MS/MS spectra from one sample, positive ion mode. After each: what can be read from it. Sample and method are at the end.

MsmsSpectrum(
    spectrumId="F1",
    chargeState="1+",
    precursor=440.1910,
    data=[(135.0808, 0.252), (173.0961, 0.263), (177.0911, 0.238, "C11H13O2+"), (313.1430, 0.276, "C19H21O4+"), (313.1805, 0.242, "C20H25O3+"), (317.1389, 0.282, "C18H21O5+"), (331.1540, 0.310, "C19H23O5+"), (341.1754, 0.321), (345.1332, 0.288, "C19H21O6+ loss of C2H9NO3"), (345.1707, 0.264, "C20H25O5+ loss of CH5NO4"), (359.1481, 0.581), (359.1862, 0.616), (369.1700, 0.308), (377.1593, 0.767, "C20H25O7+ loss of CH5NO2"), (377.1977, 0.303), (387.1420, 0.355), (387.1808, 0.652), (391.1332, 0.275), (405.1537, 1.000, "C21H25O8+ loss of H2O + NH3"), (405.1923, 0.885), (423.1578, 0.808), (423.2080, 0.291)]
)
Likely formula C21H26O9 ([M+NH4]+, ion C21H30NO9+). Observed at 6.4 min.

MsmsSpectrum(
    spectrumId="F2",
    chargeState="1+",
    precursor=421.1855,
    data=[(107.0859, 0.248, "C8H11+"), (109.0651, 0.265, "C7H9O+"), (119.0858, 0.291, "C9H11+"), (123.0808, 0.301), (133.1012, 0.248), (135.0804, 0.259), (157.1013, 0.215), (161.0964, 0.292), (173.0960, 0.214), (175.1118, 0.237, "C12H15O+"), (187.1118, 0.245, "C13H15O+"), (189.0908, 0.247, "C12H13O2+"), (199.1119, 0.216, "C14H15O+"), (283.1329, 0.233, "C18H19O3+"), (311.1644, 0.257, "C20H23O3+"), (339.1591, 0.270, "C21H23O4+ loss of CH6O4"), (357.1696, 0.415, "C21H25O5+ loss of CH2O2 + H2O"), (375.1805, 0.303, "C21H27O6+ loss of CH2O2"), (385.1599, 0.391), (403.1720, 0.570), (403.2147, 0.277), (421.1851, 1.000, "C22H29O8+ precursor")]
)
Likely formula C22H28O8 ([M+H]+, ion C22H29O8+). Observed at 6.5 min.

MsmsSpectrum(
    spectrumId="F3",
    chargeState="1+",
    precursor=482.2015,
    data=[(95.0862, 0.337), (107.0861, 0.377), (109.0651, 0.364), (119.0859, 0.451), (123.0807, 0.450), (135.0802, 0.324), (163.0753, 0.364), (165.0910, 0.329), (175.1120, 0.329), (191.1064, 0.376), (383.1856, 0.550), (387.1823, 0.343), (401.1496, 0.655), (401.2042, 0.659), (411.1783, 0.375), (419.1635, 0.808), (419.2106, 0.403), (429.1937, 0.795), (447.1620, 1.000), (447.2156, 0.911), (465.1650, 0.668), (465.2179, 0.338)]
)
Ion formula probably C23H32NO10+. Observed at 6.5 min.

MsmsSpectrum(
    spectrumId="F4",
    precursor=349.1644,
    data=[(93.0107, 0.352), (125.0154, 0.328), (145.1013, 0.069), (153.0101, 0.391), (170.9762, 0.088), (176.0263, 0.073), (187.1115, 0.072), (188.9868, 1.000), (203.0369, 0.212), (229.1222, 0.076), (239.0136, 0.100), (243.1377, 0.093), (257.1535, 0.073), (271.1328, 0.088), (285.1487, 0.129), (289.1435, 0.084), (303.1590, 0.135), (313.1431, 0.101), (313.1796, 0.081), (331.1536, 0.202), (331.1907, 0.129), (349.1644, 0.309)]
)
The ion is C19H25O6+. This scan alone may not settle the call. Observed at 6.5 min.

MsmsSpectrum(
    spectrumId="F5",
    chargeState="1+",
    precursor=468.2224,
    data=[(107.0861, 0.249, "C8H11+"), (123.0804, 0.228), (135.0803, 0.256), (173.0961, 0.230), (327.1595, 0.324, "C20H23O4+"), (341.1751, 0.240, "C21H25O4+"), (355.1536, 0.231, "C21H23O5+"), (359.1494, 0.228, "C20H23O6+"), (359.1855, 0.228, "C21H27O5+"), (369.1697, 0.362, "C22H25O5+ loss of CH9NO4"), (373.1651, 0.283, "C21H25O6+ loss of C2H9NO3"), (387.1413, 0.252), (387.1818, 0.669), (401.1609, 0.233, "C22H25O7+ loss of CH9NO2"), (405.1518, 0.311), (405.1967, 0.612), (415.1743, 0.529, "C23H27O7+ loss of 2 H2O + NH3"), (419.1756, 0.325), (433.1425, 0.393), (433.1897, 1.000), (451.1557, 0.366), (451.2090, 0.395)]
)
Likely formula C23H30O9 ([M+NH4]+, ion C23H34NO9+). Observed at 6.4 min.

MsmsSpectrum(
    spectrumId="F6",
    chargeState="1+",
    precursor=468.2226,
    data=[(109.0651, 0.199, "C7H9O+"), (121.1014, 0.183), (123.0805, 0.195), (149.0961, 0.194), (151.0753, 0.179, "C9H11O2+"), (177.0909, 0.192, "C11H13O2+"), (327.1599, 0.214, "C20H23O4+"), (341.1749, 0.192, "C21H25O4+"), (345.1697, 0.182, "C20H25O5+"), (355.1532, 0.197, "C21H23O5+"), (369.1693, 0.315, "C22H25O5+ loss of CH9NO4"), (373.1651, 0.258, "C21H25O6+ loss of C2H9NO3"), (387.1808, 0.562, "C22H27O6+ loss of CH7NO3"), (405.1517, 0.217), (405.1957, 0.495), (415.1708, 0.504), (415.2155, 0.182), (419.1735, 0.201), (433.1425, 0.224), (433.1891, 1.000), (451.1544, 0.308), (451.2072, 0.440)]
)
Likely formula C23H30O9 ([M+NH4]+, ion C23H34NO9+). Observed at 6.5 min.

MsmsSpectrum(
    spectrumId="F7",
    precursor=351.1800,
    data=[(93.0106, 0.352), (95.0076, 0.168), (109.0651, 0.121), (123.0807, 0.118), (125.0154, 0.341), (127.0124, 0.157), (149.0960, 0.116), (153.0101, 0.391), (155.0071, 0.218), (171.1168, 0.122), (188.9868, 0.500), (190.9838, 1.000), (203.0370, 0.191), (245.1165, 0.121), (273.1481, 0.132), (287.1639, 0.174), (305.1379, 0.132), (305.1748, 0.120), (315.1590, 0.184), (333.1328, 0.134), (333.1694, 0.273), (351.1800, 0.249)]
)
The ion is C19H27O6+. This scan alone may not settle the call. Observed at 6.5 min.

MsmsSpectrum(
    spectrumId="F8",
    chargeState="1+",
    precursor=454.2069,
    data=[(107.0858, 0.184, "C8H11+"), (175.1118, 0.173, "C12H15O+"), (285.1487, 0.172, "C18H21O3+"), (313.1436, 0.206, "C19H21O4+"), (327.1595, 0.167, "C20H23O4+"), (331.1546, 0.208, "C19H23O5+"), (341.1382, 0.176, "C20H21O5+"), (345.1702, 0.210, "C20H25O5+"), (355.1532, 0.222), (355.1874, 0.164), (359.1486, 0.242, "C20H23O6+ loss of C2H9NO3"), (373.1646, 0.445, "C21H25O6+ loss of CH7NO3"), (373.2030, 0.184), (377.1584, 0.188), (383.1868, 0.175), (391.1748, 0.667, "C21H27O7+ loss of CH5NO2"), (401.1534, 0.398), (401.2058, 0.253, "C19H31NO8+•"), (405.1530, 0.205), (419.1671, 1.000), (437.1805, 0.618, "C22H29O9+ loss of NH3"), (454.2056, 0.203, "C22H32NO9+ precursor")]
)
The ion is C22H32NO9+. Observed at 6.5 min.

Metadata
Source given for the study: environmental samples
Acquired on: Q Exactive
Preparation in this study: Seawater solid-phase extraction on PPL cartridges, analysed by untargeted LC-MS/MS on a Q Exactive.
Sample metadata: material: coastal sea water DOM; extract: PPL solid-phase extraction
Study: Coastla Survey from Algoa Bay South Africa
